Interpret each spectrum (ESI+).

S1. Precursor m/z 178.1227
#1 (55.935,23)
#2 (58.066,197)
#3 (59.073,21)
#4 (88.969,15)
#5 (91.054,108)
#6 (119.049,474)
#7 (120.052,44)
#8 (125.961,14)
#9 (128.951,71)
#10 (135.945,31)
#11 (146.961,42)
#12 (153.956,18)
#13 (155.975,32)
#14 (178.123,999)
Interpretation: [M]+ of C11H16NO; a weak lead is trimethyl(phenacyl)azanium, C[N+](C)(C)CC(=O)c1ccccc1 or something close to it. Estimated probability 0.51. Retention 0.1 min.
Candidates for C11H16NO [M]+, with the chance of each: trimethyl(phenacyl)azanium, C[N+](C)(C)CC(=O)c1ccccc1, p=0.44; something else, p=0.56
Peak assignments: 178.123 C11H16NO+ precursor; 119.049 C8H7O+ (C3H9N lost); 91.054 C7H7+ (C4H9NO lost); 58.066 C3H8N+ (C8H8O lost)

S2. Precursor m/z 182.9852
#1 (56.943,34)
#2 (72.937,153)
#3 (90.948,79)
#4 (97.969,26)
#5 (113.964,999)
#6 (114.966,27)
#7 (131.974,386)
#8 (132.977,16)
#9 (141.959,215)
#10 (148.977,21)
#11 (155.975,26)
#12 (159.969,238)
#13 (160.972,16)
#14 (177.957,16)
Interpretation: Likely inorganic or metal-containing ion. Estimated probability 0.80. Retention 0.1 min.

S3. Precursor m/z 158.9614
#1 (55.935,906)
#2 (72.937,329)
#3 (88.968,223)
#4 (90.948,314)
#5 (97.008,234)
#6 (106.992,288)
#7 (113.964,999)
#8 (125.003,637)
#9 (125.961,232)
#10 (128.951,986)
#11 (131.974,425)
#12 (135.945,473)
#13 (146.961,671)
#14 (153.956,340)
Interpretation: Likely inorganic or metal-containing ion. Estimated probability 0.80. Retention 0.1 min.

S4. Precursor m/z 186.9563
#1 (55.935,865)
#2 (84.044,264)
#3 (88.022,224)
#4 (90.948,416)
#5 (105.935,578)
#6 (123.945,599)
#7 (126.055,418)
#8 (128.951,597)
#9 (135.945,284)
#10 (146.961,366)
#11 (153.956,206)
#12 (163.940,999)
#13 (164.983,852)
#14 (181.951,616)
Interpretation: Likely inorganic or metal-containing ion. Estimated probability 0.80. Retention 0.1 min.

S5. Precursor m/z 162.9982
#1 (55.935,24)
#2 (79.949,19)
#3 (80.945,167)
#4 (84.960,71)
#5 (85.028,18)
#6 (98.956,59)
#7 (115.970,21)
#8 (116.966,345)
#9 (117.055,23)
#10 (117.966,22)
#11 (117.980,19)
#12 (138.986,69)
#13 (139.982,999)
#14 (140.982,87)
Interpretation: Likely inorganic or metal-containing ion. Estimated probability 0.80. Retention 0.1 min.

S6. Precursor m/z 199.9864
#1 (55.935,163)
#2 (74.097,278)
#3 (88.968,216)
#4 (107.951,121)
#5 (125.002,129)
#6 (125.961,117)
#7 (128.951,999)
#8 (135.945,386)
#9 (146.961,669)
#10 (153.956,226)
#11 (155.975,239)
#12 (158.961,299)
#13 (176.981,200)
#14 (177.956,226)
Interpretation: Likely inorganic or metal-containing ion. Estimated probability 0.80. Retention 0.1 min.

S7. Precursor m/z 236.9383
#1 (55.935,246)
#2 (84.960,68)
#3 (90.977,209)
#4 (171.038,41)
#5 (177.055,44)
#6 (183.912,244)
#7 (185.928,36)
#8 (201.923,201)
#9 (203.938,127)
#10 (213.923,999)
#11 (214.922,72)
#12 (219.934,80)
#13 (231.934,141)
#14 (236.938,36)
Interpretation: Likely inorganic or metal-containing ion. Estimated probability 0.80. Retention 0.1 min.

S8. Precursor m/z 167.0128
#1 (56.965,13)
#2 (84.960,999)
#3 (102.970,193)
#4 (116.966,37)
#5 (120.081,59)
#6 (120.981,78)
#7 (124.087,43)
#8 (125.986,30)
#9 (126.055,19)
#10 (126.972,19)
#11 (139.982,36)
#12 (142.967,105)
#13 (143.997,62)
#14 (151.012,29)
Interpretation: Reads as calcium adduct ion (CaC5H7N2O2+). Estimated probability 0.86. Retention 0.1 min.

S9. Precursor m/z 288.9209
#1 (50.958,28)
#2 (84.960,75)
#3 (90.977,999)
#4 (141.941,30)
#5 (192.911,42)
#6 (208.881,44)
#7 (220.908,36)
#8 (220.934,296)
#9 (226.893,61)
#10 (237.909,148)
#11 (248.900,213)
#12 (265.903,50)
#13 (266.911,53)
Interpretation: Likely inorganic or metal-containing ion. Estimated probability 0.80. Retention 0.1 min.

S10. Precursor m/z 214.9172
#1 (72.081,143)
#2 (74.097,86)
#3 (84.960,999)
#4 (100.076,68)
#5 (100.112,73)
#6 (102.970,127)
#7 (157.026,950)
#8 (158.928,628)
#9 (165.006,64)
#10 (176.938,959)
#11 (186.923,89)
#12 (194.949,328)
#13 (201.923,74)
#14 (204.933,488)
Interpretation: Likely inorganic or metal-containing ion. Estimated probability 0.80. Retention 0.1 min.

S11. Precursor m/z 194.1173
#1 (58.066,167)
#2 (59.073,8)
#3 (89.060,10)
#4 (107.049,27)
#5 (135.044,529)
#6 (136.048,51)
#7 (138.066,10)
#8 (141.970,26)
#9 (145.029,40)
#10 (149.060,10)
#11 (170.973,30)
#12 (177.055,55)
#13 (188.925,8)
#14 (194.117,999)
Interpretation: [M]+ of C11H16NO2; best candidate, uncertain: (4-carboxyphenyl)methyl-trimethylazanium, C[N+](C)(C)Cc1ccc(C(=O)O)cc1. Estimated probability 0.55. Retention 0.2 min.
Candidates for C11H16NO2 [M]+, with the chance of each: (4-carboxyphenyl)methyl-trimethylazanium, C[N+](C)(C)Cc1ccc(C(=O)O)cc1, p=0.55; (3-carboxyphenyl)methyl-trimethylazanium, C[N+](C)(C)Cc1cccc(C(=O)O)c1, p=0.06; something else, p=0.39
Peak assignments: 194.117 C11H16NO2+ precursor; 135.044 C8H7O2+ (C3H9N lost); 107.049 C7H7O+ (C4H9NO lost); 58.066 C3H8N+ (C8H8O2 lost)

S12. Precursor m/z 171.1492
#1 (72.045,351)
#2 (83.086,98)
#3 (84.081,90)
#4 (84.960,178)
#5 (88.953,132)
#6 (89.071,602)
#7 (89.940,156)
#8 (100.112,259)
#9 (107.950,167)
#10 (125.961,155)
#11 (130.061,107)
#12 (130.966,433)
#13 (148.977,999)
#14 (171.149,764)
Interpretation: Likely formula C9H18N2O ([M+H]+, ion C9H19N2O+). Much of the strong signal is not assigned to this ion. Retention 0.2 min.

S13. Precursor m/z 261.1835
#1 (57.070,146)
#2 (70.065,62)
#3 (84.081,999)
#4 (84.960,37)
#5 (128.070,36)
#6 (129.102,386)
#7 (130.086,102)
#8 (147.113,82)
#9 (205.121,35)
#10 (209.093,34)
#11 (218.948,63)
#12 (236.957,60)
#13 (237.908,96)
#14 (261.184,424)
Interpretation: Fragments with one fitting formula: 84.081 C5H10N+, 70.065 C4H8N+, 57.070 C4H9+. Possible markers: 84.081 (lysine or pipecolate immonium). Formula: undetermined. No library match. Retention 0.2 min.

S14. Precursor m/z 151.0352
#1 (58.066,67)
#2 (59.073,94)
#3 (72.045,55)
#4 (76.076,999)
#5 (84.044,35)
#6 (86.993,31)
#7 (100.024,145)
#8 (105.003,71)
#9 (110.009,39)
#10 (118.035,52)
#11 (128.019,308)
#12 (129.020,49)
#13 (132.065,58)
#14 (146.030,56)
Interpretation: Reads as magnesium adduct ion (MgC5H7N2O2+). A better scan would help confirm this. Estimated probability 0.77. Retention 0.2 min.

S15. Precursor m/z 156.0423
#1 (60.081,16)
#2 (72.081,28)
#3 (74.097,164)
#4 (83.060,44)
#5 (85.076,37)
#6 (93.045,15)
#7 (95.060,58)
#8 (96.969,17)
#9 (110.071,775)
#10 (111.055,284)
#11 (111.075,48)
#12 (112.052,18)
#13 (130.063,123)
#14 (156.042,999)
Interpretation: Formula: undetermined. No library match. Retention 0.3 min.

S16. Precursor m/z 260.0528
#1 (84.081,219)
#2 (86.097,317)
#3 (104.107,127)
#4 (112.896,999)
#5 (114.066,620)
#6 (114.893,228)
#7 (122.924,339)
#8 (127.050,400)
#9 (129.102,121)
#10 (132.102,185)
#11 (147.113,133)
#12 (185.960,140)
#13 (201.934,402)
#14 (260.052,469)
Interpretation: Ion formula probably C6H15NO8P+. A better scan would help confirm this. Much of the strong signal is not assigned to this ion. Retention 0.3 min.

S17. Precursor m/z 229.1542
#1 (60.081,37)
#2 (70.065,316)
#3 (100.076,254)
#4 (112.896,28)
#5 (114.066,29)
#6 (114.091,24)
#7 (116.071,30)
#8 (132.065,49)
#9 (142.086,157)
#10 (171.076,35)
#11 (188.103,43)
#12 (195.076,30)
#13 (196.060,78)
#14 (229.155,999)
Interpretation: The ion is C11H21N2O3+. A better scan would help confirm this. Estimated probability 0.97. Retention 0.3 min.
Candidates, with the chance of each: C[N+](C)(C)CCC(=O)N1CCCC1C(=O)O as [M]+ (in silico), p=0.13; Tmap, CC(C(=O)N1CCCC1C(=O)[O-])[N+](C)(C)C as [M]+, p=0.04; something else, p=0.83
Peak assignments: 229.155 C11H21N2O3+ precursor; 171.076 C7H11N2O3+ (C4H10 lost); 142.086 C7H12NO2+ (C4H9NO lost); 132.065 C5H10NO3+ (C6H11N lost); 116.071 C5H10NO2+ (C6H11NO lost); 114.091 C6H12NO+ (C5H9NO2 lost); 100.076 C5H10NO+ (C6H11NO2 lost); 70.065 C4H8N+ (C7H13NO3 lost); 60.081 C3H10N+ (C8H11NO3 lost)

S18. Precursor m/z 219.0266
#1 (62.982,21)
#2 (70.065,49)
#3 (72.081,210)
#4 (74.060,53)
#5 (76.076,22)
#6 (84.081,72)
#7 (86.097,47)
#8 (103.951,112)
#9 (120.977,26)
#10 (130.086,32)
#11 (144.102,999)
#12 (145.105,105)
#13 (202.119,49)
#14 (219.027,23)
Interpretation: Ion formula probably C6H12KO6+. A better scan would help confirm this. Much of the strong signal is not assigned to this ion. Retention 0.3 min.

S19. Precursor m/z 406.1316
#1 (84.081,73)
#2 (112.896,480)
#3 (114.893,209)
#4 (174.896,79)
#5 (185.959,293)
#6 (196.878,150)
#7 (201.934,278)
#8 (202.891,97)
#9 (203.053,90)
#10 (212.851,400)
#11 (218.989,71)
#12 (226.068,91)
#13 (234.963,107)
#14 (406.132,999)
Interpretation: Ion formula probably C14H25NNaO11+. A better scan would help confirm this. Much of the strong signal is not assigned to this ion. Retention 0.3 min.

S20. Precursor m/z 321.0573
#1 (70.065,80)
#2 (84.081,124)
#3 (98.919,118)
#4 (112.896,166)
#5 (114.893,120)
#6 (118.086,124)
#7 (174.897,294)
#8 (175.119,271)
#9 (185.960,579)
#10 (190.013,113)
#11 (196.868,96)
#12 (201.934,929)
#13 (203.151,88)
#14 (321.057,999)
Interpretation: Fragments with one fitting formula: 118.086 C5H12NO2+, 84.081 C5H10N+, 70.065 C4H8N+. Formula: undetermined. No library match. Retention 0.3 min.

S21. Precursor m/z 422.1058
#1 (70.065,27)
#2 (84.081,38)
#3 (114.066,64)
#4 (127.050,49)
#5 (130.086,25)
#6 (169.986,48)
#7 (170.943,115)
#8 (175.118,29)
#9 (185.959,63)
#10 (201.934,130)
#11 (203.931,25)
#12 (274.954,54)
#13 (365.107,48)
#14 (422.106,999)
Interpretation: Ion formula probably C14H25KNO11+. This ion alone may not settle the call. Retention 0.3 min.

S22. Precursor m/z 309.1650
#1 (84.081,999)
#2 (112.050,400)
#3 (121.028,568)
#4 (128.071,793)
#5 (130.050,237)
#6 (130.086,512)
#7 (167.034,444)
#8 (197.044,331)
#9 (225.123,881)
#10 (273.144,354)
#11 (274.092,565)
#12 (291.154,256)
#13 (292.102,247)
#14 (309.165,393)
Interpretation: [M+H]+ of C12H24N2O7; best candidate, uncertain: fructosyl-lysine, NC(CCCCNCC(=O)C(O)C(O)C(O)CO)C(=O)O. Class: Carboxylic acids and derivatives. Estimated probability 0.56. Retention 0.3 min.
Candidates for C12H24N2O7 [M+H]+, with the chance of each: fructosyl-lysine, NC(CCCCNCC(=O)C(O)C(O)C(O)CO)C(=O)O, p=0.56; NC(CCCCNCC1(O)OCC(O)C(O)C1O)C(=O)O, p=0.04; something else, p=0.40
Peak assignments: 309.165 C12H25N2O7+ precursor; 291.154 C12H23N2O6+ (H2O lost); 273.144 C12H21N2O5+ (2 H2O lost); 225.123 C11H17N2O3+ (CH8O4 lost); 167.034 C8H7O4+ (C4H18N2O3 lost); 130.086 C6H12NO2+ (C6H13NO5 lost); 130.050 C5H8NO3+ (C7H17NO4 lost); 128.071 C6H10NO2+ (C6H15NO5 lost); 121.028 C7H5O2+ (C5H20N2O5 lost); 84.081 C5H10N+

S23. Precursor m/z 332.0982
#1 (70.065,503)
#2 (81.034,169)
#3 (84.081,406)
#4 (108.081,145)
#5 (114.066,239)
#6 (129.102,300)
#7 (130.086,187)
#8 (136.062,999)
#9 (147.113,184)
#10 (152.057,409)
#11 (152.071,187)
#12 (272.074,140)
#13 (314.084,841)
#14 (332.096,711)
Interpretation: Fragments with one fitting formula: 108.081 C7H10N+, 84.081 C5H10N+, 81.034 C5H5O+, 70.065 C4H8N+. Possible markers: 84.081 (lysine or pipecolate immonium), 70.065 (proline immonium). Formula: undetermined. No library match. Retention 0.3 min.

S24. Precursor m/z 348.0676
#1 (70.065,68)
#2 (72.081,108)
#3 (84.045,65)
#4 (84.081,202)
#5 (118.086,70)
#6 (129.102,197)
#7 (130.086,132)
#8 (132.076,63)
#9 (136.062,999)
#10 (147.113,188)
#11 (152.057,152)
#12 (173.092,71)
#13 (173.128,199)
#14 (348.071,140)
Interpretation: [M+H]+ of C10H14N5O7P; a weak lead is adenosine 5'-monophosphate, Nc1ncnc2c1ncn2C1OC(COP(=O)(O)O)C(O)C1O or something close to it. A better scan would help confirm this. Estimated probability 0.57. Retention 0.3 min.
Candidates for C10H14N5O7P [M+H]+, with the chance of each: adenosine 5'-monophosphate, Nc1ncnc2c1ncn2C1OC(COP(=O)(O)O)C(O)C1O, p=0.07; 2'-Adenylic acid, Nc1ncnc2c1ncn2C1OC(CO)C(O)C1OP(=O)(O)O, p=0.06; 3'-AMP, Nc1ncnc2c1ncn2C1OC(CO)C(OP(=O)(O)O)C1O, p=0.03; something else, p=0.84
Peak assignments: 348.071 C10H15N5O7P+ precursor; 173.092 C7H13N2O3+ (C3H2N3O4P lost); 152.057 C5H6N5O+ (C5H9O6P lost); 136.062 C5H6N5+; 132.076 C4H10N3O2+; 130.086 C6H12NO2+; 129.102 C6H13N2O+; 118.086 C5H12NO2+; 84.081 C5H10N+; 84.045 C4H6NO+; 72.081 C4H10N+; 70.065 C4H8N+

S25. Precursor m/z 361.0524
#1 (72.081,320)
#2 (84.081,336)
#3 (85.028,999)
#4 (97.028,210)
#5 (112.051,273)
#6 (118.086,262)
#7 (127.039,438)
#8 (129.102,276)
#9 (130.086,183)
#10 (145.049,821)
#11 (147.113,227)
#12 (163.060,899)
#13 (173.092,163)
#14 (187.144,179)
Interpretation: Fragments with one fitting formula: 173.092 C7H13N2O3+, 147.113 C6H15N2O2+, 118.086 C5H12NO2+, 85.028 C4H5O2+, 84.081 C5H10N+, 72.081 C4H10N+. Possible markers: 84.081 (lysine or pipecolate immonium). Formula: undetermined. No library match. Retention 0.3 min.

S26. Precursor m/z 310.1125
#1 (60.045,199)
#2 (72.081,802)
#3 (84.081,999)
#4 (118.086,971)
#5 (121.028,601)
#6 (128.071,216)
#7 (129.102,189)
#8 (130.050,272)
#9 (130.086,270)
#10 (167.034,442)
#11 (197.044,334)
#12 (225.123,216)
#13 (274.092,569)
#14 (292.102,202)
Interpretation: Likely formula C11H19NO9 ([M+H]+, ion C11H20NO9+). A better scan would help confirm this. Estimated probability 0.84. Retention 0.3 min.
Candidates for C11H19NO9 [M+H]+, with the chance of each: Aceneuramic acid, CC(=O)NC(C(O)CC(=O)C(=O)O)C(O)C(O)C(O)CO, p=0.30; N-acetylneuraminate, CC(=O)NC1C(O)CC(O)(C(=O)O)OC1C(O)C(O)CO, p=0.16; CC(=O)NC1C(C(=O)O)OC(C(O)C(O)CO)C(O)C1O, p=0.04; CC(=O)NC1C(O)CC(O)(C(=O)O)OC(C(O)CO)C1O, p=0.04; CC(=O)NC1C(O)CC(O)(C(=O)O)OC(CO)C(O)C1O, p=0.03; something else, p=0.43
Peak assignments: 292.102 C11H18NO8+ (H2O lost); 274.092 C11H16NO7+ (2 H2O lost); 197.044 C9H9O5+ (C2H11NO4 lost); 167.034 C8H7O4+ (C3H13NO5 lost); 130.086 C6H12NO2+ (C5H8O7 lost); 130.050 C5H8NO3+ (C6H12O6 lost); 128.071 C6H10NO2+ (C5H10O7 lost); 121.028 C7H5O2+ (C4H15NO7 lost); 118.086 C5H12NO2+ (C6H8O7 lost); 84.081 C5H10N+; 72.081 C4H10N+; 60.045 C2H6NO+

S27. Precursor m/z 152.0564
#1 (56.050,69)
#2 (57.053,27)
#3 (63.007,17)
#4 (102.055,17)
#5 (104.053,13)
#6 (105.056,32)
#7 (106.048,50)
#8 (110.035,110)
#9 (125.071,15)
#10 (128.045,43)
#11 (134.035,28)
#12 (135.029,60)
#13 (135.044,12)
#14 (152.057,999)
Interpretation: The ion is C5H6N5O+. A better scan would help confirm this. Retention 0.3 min.

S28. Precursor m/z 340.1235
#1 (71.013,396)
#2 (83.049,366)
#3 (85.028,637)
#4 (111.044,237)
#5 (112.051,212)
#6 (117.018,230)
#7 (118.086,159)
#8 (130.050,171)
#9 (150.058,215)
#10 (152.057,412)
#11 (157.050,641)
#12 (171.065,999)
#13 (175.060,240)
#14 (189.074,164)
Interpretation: Likely formula C12H18O10 ([M+NH4]+, ion C12H22NO10+). Estimated probability 0.76. Retention 0.3 min.
Peak assignments: 175.060 C7H11O5+ (C5H11NO5 lost); 171.065 C8H11O4+ (C4H11NO6 lost); 157.050 C7H9O4+ (C5H13NO6 lost); 117.018 C4H5O4+; 111.044 C6H7O2+; 85.028 C4H5O2+; 83.049 C5H7O+; 71.013 C3H3O2+

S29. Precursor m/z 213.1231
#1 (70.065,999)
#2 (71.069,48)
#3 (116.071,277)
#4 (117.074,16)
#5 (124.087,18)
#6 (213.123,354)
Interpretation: Likely Pro-Pro, O=C(O)C1CCCN1C(=O)C1CCCN1 or a close isomer (C10H16N2O3, [M+H]+). Class: Carboxylic acids and derivatives. Estimated probability 0.74. Retention 0.4 min.
Candidates for C10H16N2O3 [M+H]+, with the chance of each: Pro-Pro, O=C(O)C1CCCN1C(=O)C1CCCN1, p=0.74; something else, p=0.26
Peak assignments: 213.123 C10H17N2O3+ precursor; 116.071 C5H10NO2+ (C5H7NO lost); 70.065 C4H8N+ (C6H9NO3 lost)

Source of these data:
Organism or sample type: Mus musculus
Mass spectrometer: Q Exactive
Preparation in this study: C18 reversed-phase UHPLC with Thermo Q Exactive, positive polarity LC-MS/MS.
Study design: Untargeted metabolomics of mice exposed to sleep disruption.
Sample: treatment: sleep disruption (group not specified); method: C18 reversed-phase UHPLC, positive mode, Q Exactive; strain: C57BL/6N
Title: ONR MouseStudy
Keywords: Sleep disruption
